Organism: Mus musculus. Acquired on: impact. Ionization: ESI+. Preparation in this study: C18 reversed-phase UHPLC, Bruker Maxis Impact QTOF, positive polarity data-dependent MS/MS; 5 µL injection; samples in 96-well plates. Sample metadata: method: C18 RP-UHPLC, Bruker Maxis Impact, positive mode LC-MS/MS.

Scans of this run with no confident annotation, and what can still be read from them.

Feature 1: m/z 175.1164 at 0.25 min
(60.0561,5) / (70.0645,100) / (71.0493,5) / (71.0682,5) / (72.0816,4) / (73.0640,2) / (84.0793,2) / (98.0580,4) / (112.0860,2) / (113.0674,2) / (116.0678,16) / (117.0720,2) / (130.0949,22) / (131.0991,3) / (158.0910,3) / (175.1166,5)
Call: Main product ions: 130.0949 C5H12N3O+, 71.0493 C4H7O+, 70.0645 C4H8N+. Likely Arginine, NC(N)=NCCCC(N)C(=O)O (C6H14N4O2, [M+H]+). Estimated probability 0.85.
Candidates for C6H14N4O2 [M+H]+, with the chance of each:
Arginine, NC(N)=NCCCC(N)C(=O)O, p=0.85
something else, p=0.15

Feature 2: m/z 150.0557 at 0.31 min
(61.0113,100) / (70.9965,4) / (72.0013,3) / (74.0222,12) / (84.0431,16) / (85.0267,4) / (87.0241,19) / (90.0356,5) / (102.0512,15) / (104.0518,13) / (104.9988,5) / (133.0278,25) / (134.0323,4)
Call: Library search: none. Formula: undetermined. Precursor loses NH3 to 133.0278, CH4S to 102.0512. Fragments with one fitting formula: 74.0222 C2H4NO2+.

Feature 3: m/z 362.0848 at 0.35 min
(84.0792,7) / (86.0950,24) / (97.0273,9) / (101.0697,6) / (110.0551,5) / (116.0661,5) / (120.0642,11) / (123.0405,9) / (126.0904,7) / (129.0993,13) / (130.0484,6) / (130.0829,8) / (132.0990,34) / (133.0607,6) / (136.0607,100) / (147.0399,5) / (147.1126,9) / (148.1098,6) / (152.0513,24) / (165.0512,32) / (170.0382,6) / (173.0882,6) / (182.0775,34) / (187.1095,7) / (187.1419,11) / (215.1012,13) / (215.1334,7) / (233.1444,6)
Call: Fragment formulas: 120.0642 C4H10NO3+, 97.0273 C5H5O2+, 86.0950 C5H12N+, 84.0792 C5H10N+. Ion C11H17N5O7P+, likely [M+H]+ of C11H16N5O7P; structure open. Estimated probability 0.73.
Candidates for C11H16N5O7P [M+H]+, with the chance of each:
COP(=O)(O)OCC1OC(n2cnc3c(N)ncnc32)C(O)C1O, p=0.30
2'-O-methyladenosine 5'-monophosphate, COC1C(O)C(COP(=O)(O)O)OC1n1cnc2c(N)ncnc21, p=0.05
something else, p=0.65

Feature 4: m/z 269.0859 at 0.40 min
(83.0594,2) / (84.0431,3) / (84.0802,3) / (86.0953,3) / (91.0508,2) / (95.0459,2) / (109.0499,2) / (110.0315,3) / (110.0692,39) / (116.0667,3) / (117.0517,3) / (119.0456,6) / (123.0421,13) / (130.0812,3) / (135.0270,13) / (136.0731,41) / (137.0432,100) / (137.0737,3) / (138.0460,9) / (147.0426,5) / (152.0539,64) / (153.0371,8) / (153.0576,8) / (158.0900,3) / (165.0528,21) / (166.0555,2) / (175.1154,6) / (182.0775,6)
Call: Peaks explained: 152.0539 C4H10NO5+, 110.0692 C5H8N3+. Tentatively Inosine, O=c1nc[nH]c2c1ncn2C1OC(CO)C(O)C1O (C10H12N4O5, [M+H]+). Estimated probability 0.51.
Candidates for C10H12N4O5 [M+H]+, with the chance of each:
Inosine, O=c1nc[nH]c2c1ncn2C1OC(CO)C(O)C1O, p=0.51
Allopurinol riboside, OCC1OC(n2ncc3c(O)ncnc32)C(O)C1O, p=0.15
something else, p=0.34

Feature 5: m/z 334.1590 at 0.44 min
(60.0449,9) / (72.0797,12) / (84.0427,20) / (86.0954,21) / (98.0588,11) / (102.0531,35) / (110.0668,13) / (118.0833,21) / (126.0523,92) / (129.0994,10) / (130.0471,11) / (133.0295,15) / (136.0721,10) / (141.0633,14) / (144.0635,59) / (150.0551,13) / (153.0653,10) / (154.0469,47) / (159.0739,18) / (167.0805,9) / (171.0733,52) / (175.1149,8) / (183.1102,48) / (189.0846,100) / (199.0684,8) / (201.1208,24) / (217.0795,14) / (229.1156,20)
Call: Fragment formulas: 189.0846 C7H13N2O4+, 183.1102 C9H15N2O2+, 171.0733 C7H11N2O3+, 154.0469 C7H8NO3+, 144.0635 C6H10NO3+, 126.0523 C6H8NO2+. Tentatively Ser-Glu-Val, CC(C)C(NC(=O)C(CCC(=O)O)NC(=O)C(N)CO)C(=O)O or a related isomer (C13H23N3O7, [M+H]+). Estimated probability 0.56.
Candidates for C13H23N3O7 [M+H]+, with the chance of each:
Ser-Glu-Val, CC(C)C(NC(=O)C(CCC(=O)O)NC(=O)C(N)CO)C(=O)O, p=0.56
Glu-Ser-Val, CC(C)C(NC(=O)C(CO)NC(=O)C(N)CCC(=O)O)C(=O)O, p=0.04
something else, p=0.40

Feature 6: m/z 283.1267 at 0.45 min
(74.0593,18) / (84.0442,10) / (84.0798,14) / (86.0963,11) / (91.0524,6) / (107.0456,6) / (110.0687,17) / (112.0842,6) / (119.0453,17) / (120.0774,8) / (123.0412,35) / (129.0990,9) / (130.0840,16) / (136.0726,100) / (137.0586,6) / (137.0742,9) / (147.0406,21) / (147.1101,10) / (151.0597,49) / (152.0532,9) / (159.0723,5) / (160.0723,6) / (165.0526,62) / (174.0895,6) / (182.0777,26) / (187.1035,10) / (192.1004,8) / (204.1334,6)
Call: Assigned ions: 165.0526 C9H9O3+, 151.0597 C5H11O5+. Ion C13H19N2O5+, likely [M+H]+ of C13H18N2O5; structure open. Estimated probability 0.89.
Candidates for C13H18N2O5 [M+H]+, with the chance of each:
Thr-Tyr, CC(O)C(N)C(=O)NC(Cc1ccc(O)cc1)C(=O)O, p=0.47
CC(OC(=O)C(N)Cc1ccc(O)cc1)C(N)C(=O)O, p=0.03
something else, p=0.50

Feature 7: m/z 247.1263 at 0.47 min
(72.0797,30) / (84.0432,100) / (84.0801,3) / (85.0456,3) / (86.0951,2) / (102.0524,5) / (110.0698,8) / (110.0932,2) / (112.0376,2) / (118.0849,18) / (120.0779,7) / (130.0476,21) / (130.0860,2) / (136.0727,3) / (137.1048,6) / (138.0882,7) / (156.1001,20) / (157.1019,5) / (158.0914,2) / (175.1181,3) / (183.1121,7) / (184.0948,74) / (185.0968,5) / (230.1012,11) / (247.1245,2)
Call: Main product ions: 184.0948 C9H14NO3+, 156.1001 C8H14NO2+, 130.0476 C5H8NO3+, 118.0849 C5H12NO2+, 84.0432 C4H6NO+, 72.0797 C4H10N+. Tentatively gamma-glutamylvaline, CC(C)C(NC(=O)CCC(N)C(=O)O)C(=O)O (C10H18N2O5, [M+H]+). Likely class: Carboxylic acids and derivatives. Estimated probability 0.55.
Candidates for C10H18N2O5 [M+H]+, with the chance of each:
gamma-glutamylvaline, CC(C)C(NC(=O)CCC(N)C(=O)O)C(=O)O, p=0.55
2-amino-5-[[(1S)-1-carboxybutyl]amino]-5-oxopentanoic acid, CCCC(NC(=O)CCC(N)C(=O)O)C(=O)O, p=0.04
H-glu-val-oh, CC(C)C(NC(=O)C(N)CCC(=O)O)C(=O)O, p=0.03
something else, p=0.38

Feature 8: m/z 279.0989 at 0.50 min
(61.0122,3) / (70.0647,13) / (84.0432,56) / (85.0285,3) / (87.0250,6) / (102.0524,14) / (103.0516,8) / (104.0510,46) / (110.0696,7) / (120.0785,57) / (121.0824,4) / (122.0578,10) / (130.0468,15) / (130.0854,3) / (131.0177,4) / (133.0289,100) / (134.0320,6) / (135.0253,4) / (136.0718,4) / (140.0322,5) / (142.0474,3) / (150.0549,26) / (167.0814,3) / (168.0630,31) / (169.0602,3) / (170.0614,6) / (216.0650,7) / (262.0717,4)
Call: Peaks explained: 168.0630 C8H10NO3+, 133.0289 C5H9O2S+, 104.0510 C4H10NS+, 84.0432 C4H6NO+. Likely gamma-Glutamylmethionine, CSCCC(NC(=O)CCC(N)C(=O)O)C(=O)O (C10H18N2O5S, [M+H]+). Estimated probability 0.78.
Candidates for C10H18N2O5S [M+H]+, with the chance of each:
gamma-Glutamylmethionine, CSCCC(NC(=O)CCC(N)C(=O)O)C(=O)O, p=0.78
something else, p=0.22

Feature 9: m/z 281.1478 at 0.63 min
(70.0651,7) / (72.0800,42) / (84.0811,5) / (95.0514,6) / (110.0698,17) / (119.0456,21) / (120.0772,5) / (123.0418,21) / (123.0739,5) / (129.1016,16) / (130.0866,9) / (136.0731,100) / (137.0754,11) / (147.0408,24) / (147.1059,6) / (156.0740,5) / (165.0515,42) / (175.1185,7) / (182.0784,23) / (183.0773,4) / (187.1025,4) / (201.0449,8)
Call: Main product ions: 165.0515 C9H9O3+, 147.0408 C9H7O2+, 72.0800 C4H10N+. Ion C14H21N2O4+, likely [M+H]+ of C14H20N2O4; structure open. Likely class: Carboxylic acids and derivatives. Estimated probability 0.97.
Candidates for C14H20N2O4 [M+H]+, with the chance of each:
Val-Tyr, CC(C)C(N)C(=O)NC(Cc1ccc(O)cc1)C(=O)O, p=0.30
CCCC(N)C(=O)NC(Cc1ccc(O)cc1)C(=O)O, p=0.04
something else, p=0.66

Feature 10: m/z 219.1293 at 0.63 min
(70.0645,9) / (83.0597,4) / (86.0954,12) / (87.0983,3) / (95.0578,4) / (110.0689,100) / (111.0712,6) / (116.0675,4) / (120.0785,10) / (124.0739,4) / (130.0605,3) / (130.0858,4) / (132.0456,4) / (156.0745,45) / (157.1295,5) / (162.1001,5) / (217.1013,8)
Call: Possibly a dimer of the ion at 110.0689. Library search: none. Formula: undetermined.

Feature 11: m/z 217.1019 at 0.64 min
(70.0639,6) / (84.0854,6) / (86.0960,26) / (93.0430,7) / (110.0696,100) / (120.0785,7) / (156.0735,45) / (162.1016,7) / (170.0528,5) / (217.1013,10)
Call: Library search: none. Formula: undetermined. Fragments with one fitting formula: 170.0528 C6H8N3O3+, 86.0960 C5H12N+. Possible markers: 86.0960 (leucine or isoleucine immonium).

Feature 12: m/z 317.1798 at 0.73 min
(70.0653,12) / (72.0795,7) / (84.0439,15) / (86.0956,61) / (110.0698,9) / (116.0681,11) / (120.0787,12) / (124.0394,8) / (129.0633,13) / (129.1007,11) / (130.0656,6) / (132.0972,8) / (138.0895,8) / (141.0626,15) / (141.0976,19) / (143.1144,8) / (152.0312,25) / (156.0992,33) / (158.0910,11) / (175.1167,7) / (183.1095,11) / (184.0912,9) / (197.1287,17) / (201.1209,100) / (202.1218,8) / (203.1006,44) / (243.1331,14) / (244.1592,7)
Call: Peaks explained: 243.1331 C11H19N2O4+, 203.1006 C8H15N2O4+, 201.1209 C9H17N2O3+, 156.0992 C8H14NO2+, 86.0956 C5H12N+, 84.0439 C4H6NO+. Ion C13H25N4O5+, likely [M+H]+ of C13H24N4O5; structure open. Estimated probability 0.84.
Candidates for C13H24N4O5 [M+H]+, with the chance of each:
Asn-Ala-Ile, CCC(C)C(NC(=O)C(C)NC(=O)C(N)CC(N)=O)C(=O)O, p=0.06
Asn-Ala-Leu, CC(C)CC(NC(=O)C(C)NC(=O)C(N)CC(N)=O)C(=O)O, p=0.04
something else, p=0.90

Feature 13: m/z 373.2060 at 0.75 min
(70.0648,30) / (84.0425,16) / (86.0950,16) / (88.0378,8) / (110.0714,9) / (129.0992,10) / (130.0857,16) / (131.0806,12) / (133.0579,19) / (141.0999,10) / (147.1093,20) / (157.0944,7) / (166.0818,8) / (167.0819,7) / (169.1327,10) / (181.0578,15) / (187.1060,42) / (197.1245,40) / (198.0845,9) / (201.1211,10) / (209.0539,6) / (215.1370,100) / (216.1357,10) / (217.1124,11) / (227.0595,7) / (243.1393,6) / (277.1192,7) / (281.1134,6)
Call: Assigned ions: 215.1370 C10H19N2O3+, 197.1245 C10H17N2O2+, 187.1060 C8H15N2O3+, 133.0579 C4H9N2O3+, 130.0857 C6H12NO2+, 70.0648 C4H8N+. Ion C16H29N4O6+, likely [M+H]+ of C16H28N4O6; structure open. Estimated probability 0.84.

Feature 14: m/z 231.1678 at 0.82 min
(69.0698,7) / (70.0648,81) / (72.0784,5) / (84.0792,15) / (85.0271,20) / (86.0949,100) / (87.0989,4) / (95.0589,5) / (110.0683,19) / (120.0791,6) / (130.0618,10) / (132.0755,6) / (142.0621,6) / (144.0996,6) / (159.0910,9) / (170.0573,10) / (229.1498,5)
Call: Peaks explained: 144.0996 C7H14NO2+, 86.0949 C5H12N+, 85.0271 C4H5O2+, 84.0792 C5H10N+, 70.0648 C4H8N+, 69.0698 C5H9+. Tentatively ValylIsoleucine, CCC(C)C(NC(=O)C(N)C(C)C)C(=O)O or a related isomer (C11H22N2O3, [M+H]+). Estimated probability 0.59.

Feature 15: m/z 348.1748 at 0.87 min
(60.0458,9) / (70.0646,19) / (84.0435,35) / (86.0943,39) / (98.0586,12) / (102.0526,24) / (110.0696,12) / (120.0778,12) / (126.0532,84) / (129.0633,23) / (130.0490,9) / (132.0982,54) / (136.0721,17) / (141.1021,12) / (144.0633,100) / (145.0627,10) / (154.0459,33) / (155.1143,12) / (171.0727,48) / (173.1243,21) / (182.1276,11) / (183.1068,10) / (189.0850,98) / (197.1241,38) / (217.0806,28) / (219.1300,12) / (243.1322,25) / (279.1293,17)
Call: Fragment formulas: 189.0850 C7H13N2O4+, 144.0633 C6H10NO3+, 126.0532 C6H8NO2+, 86.0943 C5H12N+. Tentatively Ser-Glu-Ile, CCC(C)C(NC(=O)C(CCC(=O)O)NC(=O)C(N)CO)C(=O)O or a related isomer (C14H25N3O7, [M+H]+). Estimated probability 0.51.
Candidates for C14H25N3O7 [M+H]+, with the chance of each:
Ser-Glu-Leu, CC(C)CC(NC(=O)C(CCC(=O)O)NC(=O)C(N)CO)C(=O)O, p=0.12
Ser-Glu-Ile, CCC(C)C(NC(=O)C(CCC(=O)O)NC(=O)C(N)CO)C(=O)O, p=0.10
something else, p=0.78

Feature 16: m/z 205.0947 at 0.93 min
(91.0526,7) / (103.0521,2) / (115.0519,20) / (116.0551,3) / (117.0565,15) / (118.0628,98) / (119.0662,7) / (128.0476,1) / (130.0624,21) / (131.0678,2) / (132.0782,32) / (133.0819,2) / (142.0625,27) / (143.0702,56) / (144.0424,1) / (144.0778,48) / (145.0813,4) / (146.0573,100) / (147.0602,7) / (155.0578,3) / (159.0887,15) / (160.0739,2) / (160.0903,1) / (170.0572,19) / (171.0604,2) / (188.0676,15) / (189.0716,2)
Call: Fragments: 146.0573 C9H8NO+, 144.0778 C10H10N+, 142.0625 C10H8N+, 132.0782 C9H10N+, 130.0624 C9H8N+, 118.0628 C8H8N+. Likely Tryptophan, NC(Cc1c[nH]c2ccccc12)C(=O)O (C11H12N2O2, [M+H]+). Estimated probability 0.72.
Candidates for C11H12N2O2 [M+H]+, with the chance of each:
Tryptophan, NC(Cc1c[nH]c2ccccc12)C(=O)O, p=0.72
something else, p=0.28

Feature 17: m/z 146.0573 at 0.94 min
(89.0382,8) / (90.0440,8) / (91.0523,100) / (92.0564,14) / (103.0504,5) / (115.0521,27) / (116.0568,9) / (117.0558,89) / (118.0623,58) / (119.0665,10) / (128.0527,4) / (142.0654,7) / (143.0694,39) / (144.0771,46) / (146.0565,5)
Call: Best ion formula, uncertain: C7H9NNaO+. The call may need more than this one scan.

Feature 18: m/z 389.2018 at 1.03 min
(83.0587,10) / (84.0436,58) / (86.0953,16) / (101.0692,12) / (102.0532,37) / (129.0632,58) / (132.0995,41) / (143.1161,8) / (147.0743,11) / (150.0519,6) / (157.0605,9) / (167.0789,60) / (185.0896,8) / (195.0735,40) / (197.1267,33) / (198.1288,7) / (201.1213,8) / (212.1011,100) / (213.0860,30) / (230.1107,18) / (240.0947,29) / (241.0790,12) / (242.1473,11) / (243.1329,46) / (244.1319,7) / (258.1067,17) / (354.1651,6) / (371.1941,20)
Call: Fragments: 212.1011 C9H14N3O3+, 167.0789 C8H11N2O2+, 129.0632 C5H9N2O2+, 84.0436 C4H6NO+. Tentatively Glu-Gln-Leu, CC(C)CC(NC(=O)C(CCC(N)=O)NC(=O)C(N)CCC(=O)O)C(=O)O or a related isomer (C16H28N4O7, [M+H]+). Estimated probability 0.51.
Candidates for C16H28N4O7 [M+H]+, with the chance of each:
Glu-Gln-Leu, CC(C)CC(NC(=O)C(CCC(N)=O)NC(=O)C(N)CCC(=O)O)C(=O)O, p=0.24
Glu-Gln-Ile, CCC(C)C(NC(=O)C(CCC(N)=O)NC(=O)C(N)CCC(=O)O)C(=O)O, p=0.06
Gln-Glu-Leu, CC(C)CC(NC(=O)C(CCC(=O)O)NC(=O)C(N)CCC(N)=O)C(=O)O, p=0.03
something else, p=0.67

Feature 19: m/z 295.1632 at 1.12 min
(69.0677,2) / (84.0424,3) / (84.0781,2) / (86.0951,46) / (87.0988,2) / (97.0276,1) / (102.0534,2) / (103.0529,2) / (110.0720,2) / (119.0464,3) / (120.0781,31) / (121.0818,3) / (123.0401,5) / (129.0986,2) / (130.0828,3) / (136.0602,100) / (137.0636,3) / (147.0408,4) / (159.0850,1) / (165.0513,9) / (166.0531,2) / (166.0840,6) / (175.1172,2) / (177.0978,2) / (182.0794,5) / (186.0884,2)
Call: Assigned ions: 182.0794 C9H12NO3+, 166.0840 C9H12NO2+, 165.0513 C9H9O3+, 147.0408 C9H7O2+, 123.0401 C2H7N2O4+, 86.0951 C5H12N+. Ion C15H23N2O4+, likely [M+H]+ of C15H22N2O4; structure open. Likely class: Carboxylic acids and derivatives. Estimated probability 0.79.
Candidates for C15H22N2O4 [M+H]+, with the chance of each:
H-Leu-Tyr-OH, CC(C)CC(N)C(=O)NC(Cc1ccc(O)cc1)C(=O)O, p=0.12
Ile-Tyr, CCC(C)C(N)C(=O)NC(Cc1ccc(O)cc1)C(=O)O, p=0.03
something else, p=0.85
